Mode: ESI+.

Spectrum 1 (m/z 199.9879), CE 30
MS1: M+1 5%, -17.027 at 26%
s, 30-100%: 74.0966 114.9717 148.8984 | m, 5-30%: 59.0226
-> Probably not a sample metabolite as such: iron adduct ion, FeC5H8N2O3+. This scan alone may not settle the call. Confidence 0.93. RT 3.9 min.

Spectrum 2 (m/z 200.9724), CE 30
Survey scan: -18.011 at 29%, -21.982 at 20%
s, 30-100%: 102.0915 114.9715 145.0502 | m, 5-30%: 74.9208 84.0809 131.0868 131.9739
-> Reads as inorganic or metal-containing ion. This scan alone may not settle the call. Confidence 0.78. RT 3.9 min.

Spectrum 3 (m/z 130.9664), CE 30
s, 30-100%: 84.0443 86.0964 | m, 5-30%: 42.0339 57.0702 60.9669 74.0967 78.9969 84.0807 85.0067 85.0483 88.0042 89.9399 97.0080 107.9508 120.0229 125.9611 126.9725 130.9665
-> Formula: undetermined. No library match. RT 3.9 min.

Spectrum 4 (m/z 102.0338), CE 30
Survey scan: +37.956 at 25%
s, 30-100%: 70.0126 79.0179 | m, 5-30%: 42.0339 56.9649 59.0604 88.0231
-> Formula: undetermined. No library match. RT 3.9 min.

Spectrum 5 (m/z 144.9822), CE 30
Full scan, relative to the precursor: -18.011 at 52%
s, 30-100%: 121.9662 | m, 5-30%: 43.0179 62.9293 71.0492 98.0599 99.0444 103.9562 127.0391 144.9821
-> Reads as inorganic or metal-containing ion. This scan alone may not settle the call. Confidence 0.78. RT 3.9 min.

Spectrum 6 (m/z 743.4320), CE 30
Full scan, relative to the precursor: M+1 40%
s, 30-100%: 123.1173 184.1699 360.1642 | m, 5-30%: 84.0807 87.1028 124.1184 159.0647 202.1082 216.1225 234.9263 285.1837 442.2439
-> Low-mass fragments fit 123.1173 C9H15+, 84.0807 C5H10N+. Formula: undetermined. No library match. RT 3.9 min.

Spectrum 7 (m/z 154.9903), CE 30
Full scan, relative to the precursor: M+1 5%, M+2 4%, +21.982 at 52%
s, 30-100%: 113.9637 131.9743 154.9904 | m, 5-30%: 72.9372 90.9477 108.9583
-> Reads as inorganic or metal-containing ion. Confidence 0.80. RT 3.9 min.

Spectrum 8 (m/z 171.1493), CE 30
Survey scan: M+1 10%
s, 30-100%: 46.0652 [C2H8N+] 72.0445 [C3H6NO+ (C6H13N lost)] 89.0709 [C3H9N2O+ (C6H10 lost)] 89.9403 130.9665 148.9773 171.1492 [precursor] | m, 5-30%: 83.0856 [C6H11+ (C3H8N2O lost)] 107.9510
-> Best ion formula, uncertain: C9H19N2O+. Confidence 0.86. RT 3.9 min.

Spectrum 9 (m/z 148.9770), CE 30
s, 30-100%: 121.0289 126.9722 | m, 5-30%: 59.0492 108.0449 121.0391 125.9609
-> Probably not a sample metabolite as such: iron adduct ion, FeC3H6N2Na+. This scan alone may not settle the call. Confidence 0.94. The spectrum may be mixed. RT 3.9 min.

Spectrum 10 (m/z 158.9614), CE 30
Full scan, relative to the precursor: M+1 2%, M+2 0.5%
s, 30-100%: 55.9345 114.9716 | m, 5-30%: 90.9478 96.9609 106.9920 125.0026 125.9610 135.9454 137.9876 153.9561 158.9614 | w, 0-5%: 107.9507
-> Reads as inorganic or metal-containing ion. Confidence 0.80. RT 3.9 min.

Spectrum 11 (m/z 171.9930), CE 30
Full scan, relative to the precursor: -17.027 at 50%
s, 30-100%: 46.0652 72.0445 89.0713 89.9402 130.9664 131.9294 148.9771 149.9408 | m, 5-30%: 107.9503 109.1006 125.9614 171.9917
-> Reads as inorganic or metal-containing ion. This scan alone may not settle the call. Confidence 0.78. RT 3.9 min.

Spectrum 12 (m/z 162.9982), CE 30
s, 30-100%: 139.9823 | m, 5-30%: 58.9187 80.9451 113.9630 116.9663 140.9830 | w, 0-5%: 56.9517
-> Reads as inorganic or metal-containing ion. Confidence 0.80. RT 3.9 min.

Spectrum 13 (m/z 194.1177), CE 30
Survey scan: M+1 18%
s, 30-100%: 135.0441 [C8H7O2+ (C3H9N lost)] 153.0771 194.1176 [precursor] | m, 5-30%: 58.0651 [C3H8N+] 67.0292 | w, 0-5%: 45.0335 [C2H5O+] 136.0479 176.0702
-> Likely formula C11H15NO2 ([M+H]+, ion C11H16NO2+). Confidence 0.72. RT 3.9 min.
Structure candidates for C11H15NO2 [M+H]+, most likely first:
- 1,3-Benzodioxolylbutanamine, CCC(N)Cc1ccc2c(c1)OCO2 14%
- CNC(C)Cc1cccc(C(=O)O)c1 (in silico) 3%
- other 83%

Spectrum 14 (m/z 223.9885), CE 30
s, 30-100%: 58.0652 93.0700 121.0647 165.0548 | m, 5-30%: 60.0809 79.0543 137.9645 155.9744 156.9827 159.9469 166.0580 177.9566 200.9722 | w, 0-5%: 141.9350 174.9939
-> Formula: undetermined. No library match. The spectrum may be mixed. RT 3.9 min.

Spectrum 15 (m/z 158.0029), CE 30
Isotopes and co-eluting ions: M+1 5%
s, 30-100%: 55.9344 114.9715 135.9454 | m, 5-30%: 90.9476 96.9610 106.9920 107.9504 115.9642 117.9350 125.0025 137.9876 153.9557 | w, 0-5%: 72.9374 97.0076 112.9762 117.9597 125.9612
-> Reads as inorganic or metal-containing ion. Confidence 0.80. RT 3.9 min.

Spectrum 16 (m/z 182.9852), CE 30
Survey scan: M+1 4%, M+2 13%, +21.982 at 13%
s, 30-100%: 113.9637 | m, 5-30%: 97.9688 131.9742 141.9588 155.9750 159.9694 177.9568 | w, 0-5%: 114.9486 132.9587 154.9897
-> Reads as inorganic or metal-containing ion. Confidence 0.80. RT 3.9 min.

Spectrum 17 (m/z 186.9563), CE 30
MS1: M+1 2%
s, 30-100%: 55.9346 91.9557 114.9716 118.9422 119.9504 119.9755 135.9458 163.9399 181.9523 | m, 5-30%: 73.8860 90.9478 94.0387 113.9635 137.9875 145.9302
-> Reads as inorganic or metal-containing ion. Confidence 0.80. RT 3.9 min.

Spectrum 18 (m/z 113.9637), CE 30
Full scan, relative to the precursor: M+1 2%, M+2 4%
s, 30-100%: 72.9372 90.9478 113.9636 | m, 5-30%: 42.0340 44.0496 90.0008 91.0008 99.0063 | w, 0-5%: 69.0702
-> Probably not a sample metabolite as such: iron adduct ion, FeC2H4NO+. Confidence 0.97. RT 3.9 min.

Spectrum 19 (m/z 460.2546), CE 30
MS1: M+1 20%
s, 30-100%: 123.1172 [C9H15+] 246.1337 [C11H20NO5+] | m, 5-30%: 100.0872 124.1203 204.1466 216.1227 [C10H18NO4+]
-> Best ion formula, uncertain: C22H38NO9+. This scan alone may not settle the call. Confidence 0.73. RT 3.9 min.

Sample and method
Instrument: Thermo Orbitrap Exploris 120
Group: thermophile
Method: positive ion mode
Material: sterilized milk culture
Treatment: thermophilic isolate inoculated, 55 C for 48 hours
Strain: isolate ER1
This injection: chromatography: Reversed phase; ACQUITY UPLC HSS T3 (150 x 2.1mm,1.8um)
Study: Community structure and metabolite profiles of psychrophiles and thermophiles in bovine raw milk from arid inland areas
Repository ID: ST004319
